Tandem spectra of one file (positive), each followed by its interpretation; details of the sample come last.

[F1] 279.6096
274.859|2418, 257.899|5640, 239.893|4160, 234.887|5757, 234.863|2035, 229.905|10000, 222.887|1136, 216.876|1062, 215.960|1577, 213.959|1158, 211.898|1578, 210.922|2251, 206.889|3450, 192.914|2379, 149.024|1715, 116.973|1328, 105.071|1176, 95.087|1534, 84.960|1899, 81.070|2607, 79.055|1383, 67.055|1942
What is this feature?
Reads as inorganic or metal-containing ion. Confidence 0.80. Retention time: 468 s.

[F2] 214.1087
214.109|1919 [precursor], 200.096|570, 192.022|4099, 192.004|1093, 176.108|736, 175.098|1803 [C9H11N4+ loss of C2HN], 174.091|5156 [C9H10N4+•], 173.082|10000 [C9H9N4+ loss of C2H3N], 159.069|604, 150.105|733, 146.073|605, 136.089|582, 134.072|2156 [C7H8N3+ loss of C4H4N2], 133.064|2881 [C7H7N3+•], 132.056|3125 [C7H6N3+ loss of C4H6N2], 130.968|1053, 122.073|822, 107.062|606, 92.038|938, 91.030|753 [C5H3N2+], 70.066|717 [C4H8N+], 68.050|672 [C4H6N+]
What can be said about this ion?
Tentative composition C11H12N5+. Confidence 0.58. Retention time: 463 s.

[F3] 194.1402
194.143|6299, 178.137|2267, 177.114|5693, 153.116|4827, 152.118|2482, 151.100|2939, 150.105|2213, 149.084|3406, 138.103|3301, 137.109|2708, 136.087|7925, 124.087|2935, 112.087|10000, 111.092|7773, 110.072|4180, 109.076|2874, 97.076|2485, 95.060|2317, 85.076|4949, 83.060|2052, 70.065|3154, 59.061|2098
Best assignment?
Losses from the precursor: NH3 to 177.114. Small ions: 111.092 C6H11N2+, 109.076 C6H9N2+, 97.076 C5H9N2+, 95.060 C5H7N2+, 85.076 C4H9N2+, 83.060 C4H7N2+, 59.061 C2H7N2+. Candidate ion formulas, none certain: C9H16N5+ 0.17. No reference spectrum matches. Retention time: 454 s.

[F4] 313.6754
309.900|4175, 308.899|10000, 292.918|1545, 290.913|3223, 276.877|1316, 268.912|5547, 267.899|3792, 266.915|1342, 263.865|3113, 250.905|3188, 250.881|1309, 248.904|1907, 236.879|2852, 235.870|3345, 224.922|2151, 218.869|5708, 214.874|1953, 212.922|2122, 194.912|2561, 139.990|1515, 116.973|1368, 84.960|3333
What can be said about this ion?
Reads as inorganic or metal-containing ion. Confidence 0.80. Retention time: 466 s.

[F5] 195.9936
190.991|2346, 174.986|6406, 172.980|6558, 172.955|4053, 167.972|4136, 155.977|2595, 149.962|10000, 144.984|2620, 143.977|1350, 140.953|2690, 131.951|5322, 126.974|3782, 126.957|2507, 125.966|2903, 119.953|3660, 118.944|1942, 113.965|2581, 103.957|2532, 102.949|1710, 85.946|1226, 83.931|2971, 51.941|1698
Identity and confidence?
Reads as inorganic or metal-containing ion. Confidence 0.80. Retention time: 500 s.

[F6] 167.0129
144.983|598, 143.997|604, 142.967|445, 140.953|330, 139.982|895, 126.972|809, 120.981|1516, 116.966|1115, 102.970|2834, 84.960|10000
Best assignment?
Reads as inorganic or metal-containing ion. Confidence 0.80. Retention time: 521 s.

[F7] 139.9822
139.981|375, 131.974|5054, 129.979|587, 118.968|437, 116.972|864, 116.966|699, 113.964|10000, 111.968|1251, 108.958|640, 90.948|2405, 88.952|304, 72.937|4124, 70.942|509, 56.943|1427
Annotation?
Reads as inorganic or metal-containing ion. Confidence 0.80. Retention time: 487 s.

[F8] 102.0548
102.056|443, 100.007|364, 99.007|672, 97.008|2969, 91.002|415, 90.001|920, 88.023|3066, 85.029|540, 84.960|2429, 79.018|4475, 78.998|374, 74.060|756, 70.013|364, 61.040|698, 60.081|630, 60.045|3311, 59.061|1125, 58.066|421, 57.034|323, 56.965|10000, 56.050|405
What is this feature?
Tentative composition C4H8NO2+. Some main peaks are unassigned, so the spectrum may be mixed. Retention time: 512 s.

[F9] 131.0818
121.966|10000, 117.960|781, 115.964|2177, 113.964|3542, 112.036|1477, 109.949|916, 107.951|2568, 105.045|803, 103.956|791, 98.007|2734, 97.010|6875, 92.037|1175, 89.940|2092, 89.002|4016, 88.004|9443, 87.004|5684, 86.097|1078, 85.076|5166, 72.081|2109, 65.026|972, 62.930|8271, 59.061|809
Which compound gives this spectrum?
Composition C5H11N2O2+; not identified further. This scan alone may not settle the call. Some main peaks are unassigned, so the spectrum may be mixed. Retention time: 462 s.

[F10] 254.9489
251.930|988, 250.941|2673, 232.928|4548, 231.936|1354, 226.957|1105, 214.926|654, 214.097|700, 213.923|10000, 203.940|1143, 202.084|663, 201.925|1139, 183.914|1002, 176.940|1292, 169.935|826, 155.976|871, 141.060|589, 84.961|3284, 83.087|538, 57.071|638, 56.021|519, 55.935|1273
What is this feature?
Reads as inorganic or metal-containing ion. Confidence 0.80. Retention time: 492 s.

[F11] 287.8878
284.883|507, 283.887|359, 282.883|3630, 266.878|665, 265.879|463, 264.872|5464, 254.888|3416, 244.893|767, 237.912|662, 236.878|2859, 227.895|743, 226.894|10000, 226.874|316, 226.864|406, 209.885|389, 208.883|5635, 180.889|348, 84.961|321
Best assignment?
Reads as inorganic or metal-containing ion. Confidence 0.80. Retention time: 470 s.

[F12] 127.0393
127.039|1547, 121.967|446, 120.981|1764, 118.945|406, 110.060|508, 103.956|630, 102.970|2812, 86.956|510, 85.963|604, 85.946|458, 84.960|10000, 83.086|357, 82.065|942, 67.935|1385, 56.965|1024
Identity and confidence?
Tentative composition C6H7O3+. This ion alone may not settle the call. Some main peaks are unassigned, so the spectrum may be mixed. Retention time: 537 s.

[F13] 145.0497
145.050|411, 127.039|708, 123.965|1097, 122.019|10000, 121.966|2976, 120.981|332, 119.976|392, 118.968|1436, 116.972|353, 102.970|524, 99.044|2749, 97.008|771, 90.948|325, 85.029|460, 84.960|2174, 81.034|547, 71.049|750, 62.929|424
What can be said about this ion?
Composition C6H9O4+; not identified further. Some main peaks are unassigned, so the spectrum may be mixed. Retention time: 506 s.

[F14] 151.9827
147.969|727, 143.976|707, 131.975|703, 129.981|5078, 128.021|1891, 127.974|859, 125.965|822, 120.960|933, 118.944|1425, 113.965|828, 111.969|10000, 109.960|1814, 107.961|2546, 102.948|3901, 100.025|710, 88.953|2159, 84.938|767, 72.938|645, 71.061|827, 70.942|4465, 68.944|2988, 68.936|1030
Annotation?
Reads as inorganic or metal-containing ion. Confidence 0.80. Retention time: 498 s.

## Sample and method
Source: Mus musculus
MS platform: Q-Exactive
Preparation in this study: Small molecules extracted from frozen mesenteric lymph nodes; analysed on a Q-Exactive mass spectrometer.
Genotype: LDLR knockout
Treatment: room air control
Material: mesenteric lymph node
Medium: high-fat diet
Latitude and longitude as deposited: 32.84 N, 117.26 W
Time: 8 weeks
Project: Mouse Mesenteric Lymph Node Metabolites
Accession: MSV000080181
